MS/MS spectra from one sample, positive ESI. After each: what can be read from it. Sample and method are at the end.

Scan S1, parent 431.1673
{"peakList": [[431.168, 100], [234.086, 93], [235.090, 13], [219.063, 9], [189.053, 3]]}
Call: Tentatively COc1cc(C(O)C(CO)Oc2c(OC)cc(CCCO)cc2OC)ccc1O (C21H28O8, [M+Na]+). Eluted at 2.8 min.
Candidates for C21H28O8 [M+Na]+, with the chance of each: COc1cc(C(O)C(CO)Oc2c(OC)cc(CCCO)cc2OC)ccc1O, p=0.67; COc1cc(C(O)CCO)cc(Oc2c(OC)cc(CCCO)cc2OC)c1O, p=0.03; other, p=0.30
Fragment ions: 431.168 C21H28NaO8+ (precursor); 234.086 C11H15NaO4+•; 219.063 C10H12NaO4+

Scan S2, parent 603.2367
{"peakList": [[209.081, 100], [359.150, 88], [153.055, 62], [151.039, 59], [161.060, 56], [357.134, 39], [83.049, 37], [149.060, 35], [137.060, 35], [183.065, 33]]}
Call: By mass alone: 83.049 C5H7O+. Tentative formulas, best first: C38H35O7+ 0.42. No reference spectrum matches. Eluted at 3.0 min.

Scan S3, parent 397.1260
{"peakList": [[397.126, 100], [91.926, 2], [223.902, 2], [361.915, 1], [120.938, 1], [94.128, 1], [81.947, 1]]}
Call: Composition C20H22NaO7+; not identified further. This ion alone may not settle the call. Eluted at 3.1 min.

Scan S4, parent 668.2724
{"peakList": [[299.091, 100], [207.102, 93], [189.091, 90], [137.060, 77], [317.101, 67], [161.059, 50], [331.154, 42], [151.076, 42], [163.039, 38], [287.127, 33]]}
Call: Tentative formulas, best first: C28H46NO17+ 0.14. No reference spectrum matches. Eluted at 2.7 min.

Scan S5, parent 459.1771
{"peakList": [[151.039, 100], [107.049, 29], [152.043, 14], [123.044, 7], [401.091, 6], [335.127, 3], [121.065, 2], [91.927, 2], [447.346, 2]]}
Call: Tentative formulas, best first: C23H27N2O8+ 0.16. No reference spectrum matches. Eluted at 3.2 min.

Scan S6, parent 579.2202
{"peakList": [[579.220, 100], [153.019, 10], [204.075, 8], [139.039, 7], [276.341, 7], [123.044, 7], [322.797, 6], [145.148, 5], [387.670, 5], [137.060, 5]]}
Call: Best ion formula, uncertain: C30H36NaO10+. This scan alone may not settle the call. Eluted at 2.9 min.

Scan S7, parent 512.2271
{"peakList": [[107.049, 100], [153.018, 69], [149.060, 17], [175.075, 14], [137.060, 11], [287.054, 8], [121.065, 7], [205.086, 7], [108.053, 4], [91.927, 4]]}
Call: Best ion formula, uncertain: C23H39NNaO8S+. This ion alone may not settle the call. Eluted at 3.2 min.
Fragment ions: 287.054 C10H16NaO6S+; 205.086 C12H13O3+; 175.075 C11H11O2+; 153.018 C7H5O4+; 149.060 C9H9O2+; 137.060 C8H9O2+; 121.065 C8H9O+; 107.049 C7H7O+

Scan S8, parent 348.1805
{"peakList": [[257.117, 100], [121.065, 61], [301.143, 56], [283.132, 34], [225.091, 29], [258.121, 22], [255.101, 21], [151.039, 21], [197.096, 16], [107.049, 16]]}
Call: Best ion formula, uncertain: C19H26NO5+. Eluted at 2.9 min.
Fragment ions: 301.143 C18H21O4+; 283.132 C18H19O3+; 257.117 C16H17O3+; 255.101 C16H15O3+; 197.096 C14H13O+; 151.039 C8H7O3+; 121.065 C8H9O+; 107.049 C7H7O+

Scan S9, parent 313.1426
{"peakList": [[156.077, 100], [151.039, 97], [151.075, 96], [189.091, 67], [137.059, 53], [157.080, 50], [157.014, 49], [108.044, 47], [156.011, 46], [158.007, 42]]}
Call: Ion C19H21O4+, likely [M+H]+ of C19H20O4; structure open. Eluted at 3.0 min.

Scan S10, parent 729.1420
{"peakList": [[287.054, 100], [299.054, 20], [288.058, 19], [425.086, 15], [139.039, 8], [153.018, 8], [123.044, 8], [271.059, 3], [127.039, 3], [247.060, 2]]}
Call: Best ion formula, uncertain: C37H29O16+. Eluted at 2.8 min.
Fragment ions: 425.086 C22H17O9+; 299.054 C16H11O6+; 287.054 C15H11O6+; 153.018 C7H5O4+; 139.039 C7H7O3+; 123.044 C7H7O2+

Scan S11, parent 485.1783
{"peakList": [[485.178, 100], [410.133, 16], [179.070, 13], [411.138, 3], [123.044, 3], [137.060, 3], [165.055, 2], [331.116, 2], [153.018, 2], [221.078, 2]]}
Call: Best ion formula, uncertain: C24H30NaO9+. Eluted at 3.1 min.
Fragment ions: 485.178 C24H30NaO9+ (precursor); 410.133 C21H23NaO7+•; 221.078 C10H14NaO4+; 179.070 C10H11O3+; 165.055 C9H9O3+; 153.018 C7H5O4+; 137.060 C8H9O2+; 123.044 C7H7O2+

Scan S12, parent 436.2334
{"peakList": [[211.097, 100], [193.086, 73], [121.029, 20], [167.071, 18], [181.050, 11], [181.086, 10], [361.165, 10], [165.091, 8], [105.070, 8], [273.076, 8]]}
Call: Best ion formula, uncertain: C23H34NO7+. Eluted at 3.0 min.
Fragment ions: 361.165 C20H25O6+; 211.097 C11H15O4+; 193.086 C11H13O3+; 181.086 C10H13O3+; 181.050 C9H9O4+; 167.071 C9H11O3+; 165.091 C10H13O2+; 121.029 C7H5O2+; 105.070 C8H9+

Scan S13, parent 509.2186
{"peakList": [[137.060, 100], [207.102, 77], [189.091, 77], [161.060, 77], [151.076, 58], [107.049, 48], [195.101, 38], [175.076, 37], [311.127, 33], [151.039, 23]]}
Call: Ion C29H33O8+, likely [M+H]+ of C29H32O8; structure open. Eluted at 3.0 min.
Fragment ions: 311.127 C19H19O4+; 207.102 C12H15O3+; 195.101 C11H15O3+; 189.091 C12H13O2+; 175.076 C11H11O2+; 161.060 C10H9O2+; 151.076 C9H11O2+; 151.039 C8H7O3+; 137.060 C8H9O2+; 107.049 C7H7O+

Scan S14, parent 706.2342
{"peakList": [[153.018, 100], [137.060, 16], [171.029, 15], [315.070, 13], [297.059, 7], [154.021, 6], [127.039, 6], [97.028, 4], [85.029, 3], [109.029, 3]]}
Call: Best ion formula, uncertain: C33H40NO16+. Eluted at 2.9 min.
Fragment ions: 315.070 C13H15O9+; 297.059 C13H13O8+; 171.029 C7H7O5+; 153.018 C7H5O4+; 137.060 C8H9O2+; 127.039 C6H7O3+

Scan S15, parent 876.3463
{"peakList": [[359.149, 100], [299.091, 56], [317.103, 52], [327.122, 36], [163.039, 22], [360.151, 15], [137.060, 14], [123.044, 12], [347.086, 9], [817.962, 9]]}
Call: By mass alone: 137.060 C8H9O2+, 123.044 C7H7O2+. No formula scored well. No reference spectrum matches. Eluted at 3.1 min.

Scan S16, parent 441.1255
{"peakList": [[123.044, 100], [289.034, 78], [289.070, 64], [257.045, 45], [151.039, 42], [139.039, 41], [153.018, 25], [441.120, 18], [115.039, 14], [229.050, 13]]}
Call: By mass alone: 139.039 C7H7O3+, 115.039 C5H7O3+. Tentative formulas, best first: C17H21N4O10+ 0.29; C18H25N4O5S2+ 0.09. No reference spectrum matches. Eluted at 3.0 min.

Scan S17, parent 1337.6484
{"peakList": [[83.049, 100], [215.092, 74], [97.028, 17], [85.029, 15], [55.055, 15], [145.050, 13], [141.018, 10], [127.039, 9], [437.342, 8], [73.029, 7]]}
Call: By mass alone: 85.029 C4H5O2+, 83.049 C5H7O+, 73.029 C3H5O2+, 55.055 C4H7+. No formula scored well. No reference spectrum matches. Eluted at 3.0 min.

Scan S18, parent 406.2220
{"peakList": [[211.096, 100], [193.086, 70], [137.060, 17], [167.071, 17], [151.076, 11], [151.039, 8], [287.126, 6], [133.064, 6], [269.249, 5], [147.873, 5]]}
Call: Best ion formula, uncertain: C22H32NO6+. Eluted at 3.0 min.
Fragment ions: 287.126 C17H19O4+; 211.096 C11H15O4+; 193.086 C11H13O3+; 167.071 C9H11O3+; 151.076 C9H11O2+; 151.039 C8H7O3+; 137.060 C8H9O2+; 133.064 C9H9O+

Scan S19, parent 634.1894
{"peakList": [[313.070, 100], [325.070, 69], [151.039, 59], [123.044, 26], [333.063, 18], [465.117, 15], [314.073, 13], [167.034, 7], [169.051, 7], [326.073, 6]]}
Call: Tentative formulas, best first: C31H33NNaO12+ 0.13. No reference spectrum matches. Eluted at 3.0 min.

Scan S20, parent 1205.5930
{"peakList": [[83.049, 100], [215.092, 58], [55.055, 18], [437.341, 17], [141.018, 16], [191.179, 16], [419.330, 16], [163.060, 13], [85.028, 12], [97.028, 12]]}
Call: Likely CC=C(C)C(=O)OC1CC(C)(C)CC2C3=CCC4C5(C)CCC(OC6OC(C(=O)O)C(O)C(O)C6OC6OC(CO)C(O)C(OC7OCC(O)C(O)C7OC7OC(CO)C(O)C(O)C7O)C6O)C(C)(C)C5CCC4(C)C3(C)C(O)C(O)C12CO or a close isomer (C58H92O26, [M+H]+). Eluted at 3.0 min.
Fragment ions: 437.341 C30H45O2+; 419.330 C30H43O+; 215.092 C10H15O5+; 191.179 C14H23+; 163.060 C6H11O5+; 141.018 C6H5O4+; 97.028 C5H5O2+; 85.028 C4H5O2+; 83.049 C5H7O+; 55.055 C4H7+

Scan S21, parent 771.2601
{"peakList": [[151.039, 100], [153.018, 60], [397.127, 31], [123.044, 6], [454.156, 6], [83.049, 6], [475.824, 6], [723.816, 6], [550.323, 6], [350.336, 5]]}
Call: [2M+Na]+ of C20H22O7; a weak lead is Nortrachelogenin, COc1cc(CC2COC(=O)C2(O)Cc2ccc(O)c(OC)c2)ccc1O or something close to it. This ion alone may not settle the call. Eluted at 3.2 min.
Fragment ions: 153.018 C7H5O4+; 151.039 C8H7O3+; 123.044 C7H7O2+; 83.049 C5H7O+

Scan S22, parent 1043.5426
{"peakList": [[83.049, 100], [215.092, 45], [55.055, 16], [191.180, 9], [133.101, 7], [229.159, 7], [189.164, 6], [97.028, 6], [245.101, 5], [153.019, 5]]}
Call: Best ion formula, uncertain: C52H83O21+. Eluted at 3.0 min.
Fragment ions: 245.101 C11H17O6+; 229.159 C16H21O+; 215.092 C10H15O5+; 191.180 C14H23+; 189.164 C14H21+; 153.019 C7H5O4+; 133.101 C10H13+; 97.028 C5H5O2+; 83.049 C5H7O+; 55.055 C4H7+

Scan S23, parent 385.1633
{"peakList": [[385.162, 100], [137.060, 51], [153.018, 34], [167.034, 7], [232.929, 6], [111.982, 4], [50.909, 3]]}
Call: Ion C20H26NaO6+, likely [M+Na]+ of C20H26O6; structure open. This ion alone may not settle the call. Eluted at 2.8 min.
Fragment ions: 385.162 C20H26NaO6+ (precursor); 167.034 C8H7O4+; 153.018 C7H5O4+; 137.060 C8H9O2+

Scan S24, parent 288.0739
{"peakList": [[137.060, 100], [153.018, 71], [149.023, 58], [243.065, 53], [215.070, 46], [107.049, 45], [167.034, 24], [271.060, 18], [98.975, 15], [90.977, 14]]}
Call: Tentative formulas, best first: C11H15ClN3O4+ 0.13. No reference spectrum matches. Eluted at 2.8 min.

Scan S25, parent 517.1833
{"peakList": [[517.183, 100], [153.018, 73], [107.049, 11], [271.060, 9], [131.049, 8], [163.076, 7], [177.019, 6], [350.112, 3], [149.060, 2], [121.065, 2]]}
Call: Tentative formulas, best first: C28H30NaO8+ 0.42. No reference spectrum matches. Eluted at 3.1 min.

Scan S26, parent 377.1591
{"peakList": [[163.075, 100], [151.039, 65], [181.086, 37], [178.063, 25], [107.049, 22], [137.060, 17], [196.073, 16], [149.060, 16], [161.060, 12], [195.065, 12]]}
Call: Ion C20H25O7+, likely [M+H]+ of C20H24O7; structure open. Eluted at 2.9 min.
Candidates for C20H24O7 [M+H]+, with the chance of each: COc1cc(C(=O)C(CO)Oc2ccc(CCCO)cc2OC)ccc1O (in silico), p=0.14; other, p=0.86
Fragment ions: 196.073 C10H12O4+•; 195.065 C10H11O4+; 181.086 C10H13O3+; 178.063 C10H10O3+•; 163.075 C10H11O2+; 161.060 C10H9O2+; 151.039 C8H7O3+; 149.060 C9H9O2+; 137.060 C8H9O2+; 107.049 C7H7O+

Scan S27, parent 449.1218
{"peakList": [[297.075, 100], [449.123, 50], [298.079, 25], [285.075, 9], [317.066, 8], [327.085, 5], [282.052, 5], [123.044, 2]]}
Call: Tentative formulas, best first: C25H21O8+ 0.57. Assuming C25H21O8+: fragments: 327.085 C18H15O6+, 317.066 C16H13O7+, 297.075 C17H13O5+, 285.075 C16H13O5+. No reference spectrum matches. Eluted at 2.8 min.

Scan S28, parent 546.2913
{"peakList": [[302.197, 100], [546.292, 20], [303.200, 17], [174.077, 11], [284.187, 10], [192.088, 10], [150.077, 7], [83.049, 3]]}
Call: No formula scored well. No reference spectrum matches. Eluted at 3.1 min.

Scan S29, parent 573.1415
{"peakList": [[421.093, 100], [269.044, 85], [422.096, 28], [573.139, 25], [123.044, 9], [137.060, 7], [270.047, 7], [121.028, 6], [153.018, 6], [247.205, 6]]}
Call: Tentative formulas, best first: C28H29O11S+ 0.56. Top candidate: [M+H]+ of C28H28O11S. Assuming C28H29O11S+: fragment formulas: 421.093 C23H17O8+, 269.044 C15H9O5+, 153.018 C7H5O4+, 137.060 C8H9O2+, 123.044 C7H7O2+, 121.028 C7H5O2+. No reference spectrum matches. Eluted at 2.7 min.

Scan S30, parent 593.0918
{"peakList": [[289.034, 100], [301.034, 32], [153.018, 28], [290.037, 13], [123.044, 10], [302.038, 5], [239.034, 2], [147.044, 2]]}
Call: Tentative formulas, best first: C29H21O14+ 0.81. Assuming C29H21O14+: fragments: 301.034 C15H9O7+, 289.034 C14H9O7+, 153.018 C7H5O4+, 123.044 C7H7O2+. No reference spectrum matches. Eluted at 3.0 min.

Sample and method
Species: Mus musculus
Instrument: Q Exactive
Study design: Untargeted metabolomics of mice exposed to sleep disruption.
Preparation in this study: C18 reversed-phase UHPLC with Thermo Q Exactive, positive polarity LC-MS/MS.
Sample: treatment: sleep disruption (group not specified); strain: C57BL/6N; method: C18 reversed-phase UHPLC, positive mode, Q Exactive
Project: ONR MouseStudy
Tags: Sleep disruption
